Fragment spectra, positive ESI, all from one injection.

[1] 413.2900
DOMINANT, above 50% of base peak: 99.044 [C5H7O2+]; 125.096
MAJOR, 15-50%: 71.050 [C4H7O+]; 81.070 [C6H9+]; 85.065 [C5H9O+]; 93.070 [C7H9+]; 95.049 [C6H7O+]; 95.086 [C7H11+]; 99.081 [C6H11O+]; 107.086 [C8H11+]; 109.065 [C7H9O+]; 121.101; 123.081; 127.075 [C7H11O2+]; 127.112 [C8H15O+]; 133.101 [C10H13+]; 135.080 [C9H11O+]; 149.096 [C10H13O+]; 155.107 [C9H15O2+]; 165.091 [C10H13O2+]; 165.128 [C11H17O+]; 183.102 [C10H15O3+]
Result: Tentative composition C23H41O6+. Confidence 0.64. Eluted at 2.6 min.

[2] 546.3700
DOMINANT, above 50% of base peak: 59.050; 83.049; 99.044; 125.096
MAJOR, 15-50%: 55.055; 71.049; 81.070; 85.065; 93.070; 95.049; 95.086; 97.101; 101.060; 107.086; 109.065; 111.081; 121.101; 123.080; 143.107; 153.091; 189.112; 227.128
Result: Small ions: 107.086 C8H11+, 97.101 C7H13+, 95.086 C7H11+, 93.070 C7H9+, 81.070 C6H9+, 59.050 C3H7O+, 55.055 C4H7+. Tentative formulas, best first: C32H53NO4P+ (score 0.19, explains 100%). Eluted at 3.3 min.

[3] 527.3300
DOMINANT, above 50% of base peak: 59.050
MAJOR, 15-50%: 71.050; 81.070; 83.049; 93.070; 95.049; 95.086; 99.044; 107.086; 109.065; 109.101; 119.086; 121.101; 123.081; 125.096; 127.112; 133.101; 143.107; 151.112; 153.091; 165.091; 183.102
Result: Small ions: 133.101 C10H13+, 119.086 C9H11+, 109.101 C8H13+, 107.086 C8H11+, 95.086 C7H11+, 93.070 C7H9+, 81.070 C6H9+, 71.050 C4H7O+, 59.050 C3H7O+. Tentative formulas, best first: C31H47N2O3S+ (score 0.09, explains 100%). Eluted at 3.4 min.

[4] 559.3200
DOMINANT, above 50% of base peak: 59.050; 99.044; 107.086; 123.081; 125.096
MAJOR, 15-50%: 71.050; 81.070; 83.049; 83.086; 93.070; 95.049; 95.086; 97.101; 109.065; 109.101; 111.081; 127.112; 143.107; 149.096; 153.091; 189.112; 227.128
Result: Small ions: 109.101 C8H13+, 107.086 C8H11+, 97.101 C7H13+, 95.086 C7H11+, 93.070 C7H9+, 83.086 C6H11+, 81.070 C6H9+, 59.050 C3H7O+. Tentative formulas, best first: C39H43O3+ (score 0.26, explains 95%). Eluted at 3.4 min.

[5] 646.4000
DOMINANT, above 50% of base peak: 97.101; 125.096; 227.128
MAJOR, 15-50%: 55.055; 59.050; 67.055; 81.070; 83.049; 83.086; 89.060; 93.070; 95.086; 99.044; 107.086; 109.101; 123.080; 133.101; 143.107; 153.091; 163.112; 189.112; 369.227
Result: Small ions: 133.101 C10H13+, 109.101 C8H13+, 107.086 C8H11+, 97.101 C7H13+, 95.086 C7H11+, 93.070 C7H9+, 89.060 C4H9O2+, 83.086 C6H11+, 81.070 C6H9+, 67.055 C5H7+, 59.050 C3H7O+, 55.055 C4H7+. Commonly read as 89.060 (polyethylene glycol unit), though other structures fit. Eluted at 3.7 min.

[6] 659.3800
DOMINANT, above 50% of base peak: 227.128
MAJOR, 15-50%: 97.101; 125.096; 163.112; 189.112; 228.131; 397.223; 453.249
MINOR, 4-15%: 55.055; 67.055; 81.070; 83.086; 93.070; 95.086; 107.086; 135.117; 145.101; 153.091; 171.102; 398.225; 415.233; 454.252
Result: Tentative composition C33H56NO12+. What was isolated is the M+1 isotope of that ion. Confidence 0.55. Eluted at 3.9 min.

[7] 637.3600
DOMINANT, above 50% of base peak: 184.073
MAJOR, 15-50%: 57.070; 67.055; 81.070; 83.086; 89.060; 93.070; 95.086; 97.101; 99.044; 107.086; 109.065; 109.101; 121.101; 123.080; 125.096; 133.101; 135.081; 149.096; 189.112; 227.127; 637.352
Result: Small ions: 133.101 C10H13+, 109.101 C8H13+, 107.086 C8H11+, 97.101 C7H13+, 95.086 C7H11+, 93.070 C7H9+, 89.060 C4H9O2+, 83.086 C6H11+, 81.070 C6H9+, 67.055 C5H7+, 57.070 C4H9+. Commonly read as 89.060 (polyethylene glycol unit), though other structures fit. Tentative formulas, best first: C34H53O11+ (score 0.14, explains 100%). Eluted at 4.1 min.

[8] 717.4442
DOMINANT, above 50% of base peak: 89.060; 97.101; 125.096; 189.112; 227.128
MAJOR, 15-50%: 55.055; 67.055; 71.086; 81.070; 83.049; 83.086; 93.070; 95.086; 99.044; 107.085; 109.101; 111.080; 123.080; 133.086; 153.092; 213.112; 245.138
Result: Small ions: 109.101 C8H13+, 107.085 C8H11+, 97.101 C7H13+, 95.086 C7H11+, 93.070 C7H9+, 89.060 C4H9O2+, 83.086 C6H11+, 81.070 C6H9+, 71.086 C5H11+, 67.055 C5H7+, 55.055 C4H7+. Commonly read as 89.060 (polyethylene glycol unit), though other structures fit. Tentative formulas, best first: C37H65O13+ (score 0.13, explains 100%). Eluted at 4.1 min.

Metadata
Sample origin: Homo sapiens
MS platform: Q Exactive
Material: arm skin swab
Time: day 8
Extract: ethanol-water (9:1)
Method: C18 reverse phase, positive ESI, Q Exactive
